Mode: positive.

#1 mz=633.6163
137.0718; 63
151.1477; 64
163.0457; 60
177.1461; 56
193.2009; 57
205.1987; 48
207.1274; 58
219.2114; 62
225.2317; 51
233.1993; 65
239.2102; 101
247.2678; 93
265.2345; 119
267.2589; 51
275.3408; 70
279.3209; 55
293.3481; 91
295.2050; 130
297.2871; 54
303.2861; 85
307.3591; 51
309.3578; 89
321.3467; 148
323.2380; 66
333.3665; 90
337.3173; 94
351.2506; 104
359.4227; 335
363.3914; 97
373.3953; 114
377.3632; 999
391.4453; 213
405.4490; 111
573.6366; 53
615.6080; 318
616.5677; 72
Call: Mass differences fit H2O to 615.6080. Small ions: 151.1477 C11H19+. No formula scored well. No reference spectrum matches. Retention time: 73.8 min.

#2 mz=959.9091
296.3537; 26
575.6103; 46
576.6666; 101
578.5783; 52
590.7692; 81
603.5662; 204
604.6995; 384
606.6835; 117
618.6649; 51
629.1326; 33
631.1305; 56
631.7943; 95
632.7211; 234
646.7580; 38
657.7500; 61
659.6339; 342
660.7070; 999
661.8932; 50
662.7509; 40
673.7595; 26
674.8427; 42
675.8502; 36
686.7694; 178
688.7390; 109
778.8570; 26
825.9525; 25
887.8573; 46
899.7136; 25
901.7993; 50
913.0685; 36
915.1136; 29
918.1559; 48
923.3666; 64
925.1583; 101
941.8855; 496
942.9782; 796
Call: Tentative composition C61H119N2O5+. This ion alone may not settle the call. Retention time: 73.6 min.

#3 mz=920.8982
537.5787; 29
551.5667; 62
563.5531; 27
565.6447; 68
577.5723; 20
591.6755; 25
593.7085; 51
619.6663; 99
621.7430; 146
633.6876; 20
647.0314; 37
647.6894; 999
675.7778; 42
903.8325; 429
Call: Tentative composition C59H118NO5+. This scan alone may not settle the call. Retention time: 74.0 min.

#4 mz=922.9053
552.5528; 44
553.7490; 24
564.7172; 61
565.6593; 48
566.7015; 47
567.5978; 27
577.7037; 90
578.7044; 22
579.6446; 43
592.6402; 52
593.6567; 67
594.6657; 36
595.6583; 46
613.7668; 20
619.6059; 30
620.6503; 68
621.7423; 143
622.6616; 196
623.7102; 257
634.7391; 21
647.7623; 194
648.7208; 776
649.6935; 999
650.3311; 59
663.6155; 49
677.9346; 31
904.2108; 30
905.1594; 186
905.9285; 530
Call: Tentative composition C59H118NO5+. The selected precursor is its M+2 isotope peak. Retention time: 74.0 min.

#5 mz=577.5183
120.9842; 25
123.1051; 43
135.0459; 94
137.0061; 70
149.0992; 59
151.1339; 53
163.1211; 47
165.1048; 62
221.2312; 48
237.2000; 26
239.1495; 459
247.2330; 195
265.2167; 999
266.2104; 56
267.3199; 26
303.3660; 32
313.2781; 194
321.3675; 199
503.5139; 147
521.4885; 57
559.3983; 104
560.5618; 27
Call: Tentative composition C37H69O4+. Retention time: 73.6 min.

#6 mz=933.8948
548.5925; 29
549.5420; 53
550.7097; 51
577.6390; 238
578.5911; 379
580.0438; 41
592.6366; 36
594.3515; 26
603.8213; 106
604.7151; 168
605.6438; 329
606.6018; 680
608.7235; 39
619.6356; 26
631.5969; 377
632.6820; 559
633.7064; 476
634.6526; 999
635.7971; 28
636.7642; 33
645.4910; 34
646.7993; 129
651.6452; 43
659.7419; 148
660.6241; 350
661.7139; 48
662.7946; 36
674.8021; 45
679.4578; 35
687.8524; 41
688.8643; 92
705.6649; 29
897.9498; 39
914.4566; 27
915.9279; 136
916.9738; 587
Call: Tentative composition C59H117N2O5+. This scan alone may not settle the call. Retention time: 73.6 min.

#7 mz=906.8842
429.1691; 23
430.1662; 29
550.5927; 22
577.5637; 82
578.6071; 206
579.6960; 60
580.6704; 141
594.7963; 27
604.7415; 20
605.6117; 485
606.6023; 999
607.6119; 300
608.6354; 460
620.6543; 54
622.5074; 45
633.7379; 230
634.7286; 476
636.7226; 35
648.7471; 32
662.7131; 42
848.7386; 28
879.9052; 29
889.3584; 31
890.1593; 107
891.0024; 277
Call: Tentative composition C58H116NO5+. Retention time: 73.9 min.

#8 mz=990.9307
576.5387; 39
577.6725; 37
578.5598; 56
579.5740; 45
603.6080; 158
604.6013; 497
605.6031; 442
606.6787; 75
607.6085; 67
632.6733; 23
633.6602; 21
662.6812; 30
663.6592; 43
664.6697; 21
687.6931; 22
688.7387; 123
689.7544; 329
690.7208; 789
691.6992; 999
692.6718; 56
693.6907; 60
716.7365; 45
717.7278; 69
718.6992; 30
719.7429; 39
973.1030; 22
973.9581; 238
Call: Tentative composition C63H122NO6+. The selected precursor is its M+2 isotope peak. (p = 0.61). Retention time: 73.8 min.

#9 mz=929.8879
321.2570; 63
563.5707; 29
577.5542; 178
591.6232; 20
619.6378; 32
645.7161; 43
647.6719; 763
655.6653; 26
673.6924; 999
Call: Tentative composition C61H117O5+. This scan alone may not settle the call. Some main peaks are unassigned, so the spectrum may be mixed. Retention time: 74.0 min.

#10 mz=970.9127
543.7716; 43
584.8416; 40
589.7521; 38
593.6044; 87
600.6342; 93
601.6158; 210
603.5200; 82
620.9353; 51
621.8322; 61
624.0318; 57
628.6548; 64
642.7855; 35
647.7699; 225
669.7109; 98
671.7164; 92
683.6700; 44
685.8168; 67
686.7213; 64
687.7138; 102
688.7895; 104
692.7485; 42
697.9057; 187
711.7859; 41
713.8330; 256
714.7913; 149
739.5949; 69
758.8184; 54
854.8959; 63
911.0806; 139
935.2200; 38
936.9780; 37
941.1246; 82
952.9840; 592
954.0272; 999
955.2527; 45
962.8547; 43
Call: Tentative composition C63H120NO5+. This scan alone may not settle the call. Retention time: 73.7 min.

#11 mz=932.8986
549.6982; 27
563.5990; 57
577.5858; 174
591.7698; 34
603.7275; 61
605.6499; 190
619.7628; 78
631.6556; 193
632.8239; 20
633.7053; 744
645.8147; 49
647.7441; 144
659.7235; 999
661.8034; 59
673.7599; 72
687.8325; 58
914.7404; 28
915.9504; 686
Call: Tentative composition C60H118NO5+. This scan alone may not settle the call. Retention time: 73.7 min.

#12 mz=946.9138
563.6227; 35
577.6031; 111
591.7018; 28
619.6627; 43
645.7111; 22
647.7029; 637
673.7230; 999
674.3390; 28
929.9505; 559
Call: Tentative composition C61H120NO5+. This scan alone may not settle the call. Retention time: 74.0 min.

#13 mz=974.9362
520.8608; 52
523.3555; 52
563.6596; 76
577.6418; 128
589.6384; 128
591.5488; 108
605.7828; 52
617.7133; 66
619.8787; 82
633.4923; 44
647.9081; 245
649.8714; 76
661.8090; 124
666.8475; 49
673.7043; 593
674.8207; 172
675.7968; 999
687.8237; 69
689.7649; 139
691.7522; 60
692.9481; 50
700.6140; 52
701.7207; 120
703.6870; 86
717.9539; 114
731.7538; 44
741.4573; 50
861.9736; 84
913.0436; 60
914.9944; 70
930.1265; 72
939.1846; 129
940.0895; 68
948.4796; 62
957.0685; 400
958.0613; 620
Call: Tentative composition C63H122NO5+. The selected precursor is its M+2 isotope peak. Retention time: 74.0 min.

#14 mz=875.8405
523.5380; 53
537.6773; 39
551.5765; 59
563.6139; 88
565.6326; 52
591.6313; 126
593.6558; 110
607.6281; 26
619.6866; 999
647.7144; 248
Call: Composition C57H111O5+; not identified further. This scan alone may not settle the call. Some main peaks are unassigned, so the spectrum may be mixed. Retention time: 73.6 min.

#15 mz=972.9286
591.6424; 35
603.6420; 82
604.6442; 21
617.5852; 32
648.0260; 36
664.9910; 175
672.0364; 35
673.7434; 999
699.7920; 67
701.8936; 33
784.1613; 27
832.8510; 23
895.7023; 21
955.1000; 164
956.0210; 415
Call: Tentative composition C63H122NO5+. (p = 0.57). Retention time: 74.0 min.

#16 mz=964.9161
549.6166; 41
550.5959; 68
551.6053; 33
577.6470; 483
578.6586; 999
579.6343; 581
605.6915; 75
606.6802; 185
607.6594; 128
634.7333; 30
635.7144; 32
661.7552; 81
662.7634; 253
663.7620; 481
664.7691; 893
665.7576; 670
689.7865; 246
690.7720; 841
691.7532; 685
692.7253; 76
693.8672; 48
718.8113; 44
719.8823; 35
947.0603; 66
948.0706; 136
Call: Tentative composition C61H120NO6+. The selected precursor is its M+2 isotope peak. Retention time: 73.8 min.

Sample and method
Organism: Homo sapiens
Mass spectrometer: LTQ Orbitrap Velos
Study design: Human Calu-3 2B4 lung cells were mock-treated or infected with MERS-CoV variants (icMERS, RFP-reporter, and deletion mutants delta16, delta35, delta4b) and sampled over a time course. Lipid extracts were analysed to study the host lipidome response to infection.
Run details: time: 24 hours; treatment: icMERS-CoV infection; method: lipidomics, positive mode; material: Calu-3 2B4 cells
Project: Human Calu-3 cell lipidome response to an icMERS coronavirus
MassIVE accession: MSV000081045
